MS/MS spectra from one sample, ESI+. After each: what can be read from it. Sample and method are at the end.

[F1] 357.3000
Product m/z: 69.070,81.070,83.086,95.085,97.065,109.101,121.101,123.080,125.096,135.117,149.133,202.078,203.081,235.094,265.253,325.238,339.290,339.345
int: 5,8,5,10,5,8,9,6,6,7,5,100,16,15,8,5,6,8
C21H41O4+; most likely C21H40O4 as [M+H]+. No structure assigned. Much of the strong signal is not assigned to this ion. It comes off at 605 s.

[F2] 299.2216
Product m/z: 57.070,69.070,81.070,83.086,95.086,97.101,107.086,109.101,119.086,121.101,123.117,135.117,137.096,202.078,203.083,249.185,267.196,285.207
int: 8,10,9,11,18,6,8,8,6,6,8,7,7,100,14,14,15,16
C17H31O4+; most likely C17H30O4 as [M+H]+. No structure assigned. It comes off at 606 s.

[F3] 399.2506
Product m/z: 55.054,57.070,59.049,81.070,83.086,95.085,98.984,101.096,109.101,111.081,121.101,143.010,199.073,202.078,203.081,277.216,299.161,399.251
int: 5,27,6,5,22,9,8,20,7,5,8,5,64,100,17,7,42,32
assignment: C4H7+,C4H9+,C3H7O+,C6H9+,C6H11+,C7H11+,H4O4P+,C6H13O+,C8H13+,C7H11O+,-,C2H8O5P+,C6H16O5P+,-,-,-,C12H28O6P+,C18H40O7P+ (precursor)
Likely Tri(butoxyethyl)phosphate, CCCCOCCOP(=O)(OCCOCCCC)OCCOCCCC (C18H39O7P, [M+H]+). Likely class: Organic phosphoric acids and derivatives. It comes off at 606 s.
Candidates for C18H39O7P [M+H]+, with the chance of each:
  Tri(butoxyethyl)phosphate, CCCCOCCOP(=O)(OCCOCCCC)OCCOCCCC (0.76)
  tris[2-(2-methylpropoxy)ethyl] phosphate, CC(C)COCCOP(=O)(OCCOCC(C)C)OCCOCC(C)C (0.03)
  none of these (0.21)

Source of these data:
Listed for the study as a whole: Synechococcus, environmental samples
Acquired on: Orbitrap Exploris 480
Preparation in this study: Seawater DOM extracted by PPL SPE, mixed with Synechococcus methanol extract, redissolved in 50% methanol. Hypersil Gold C18 column, water/acetonitrile with 0.1% formic acid gradient, Orbitrap Exploris 480, HESI positive mode, MS2 DDA.
Material: DOM extract with high algal extract (45 ug)
Method: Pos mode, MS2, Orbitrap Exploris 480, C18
Dataset: DOM Interlab Ring Trial LCMS - Lab 26
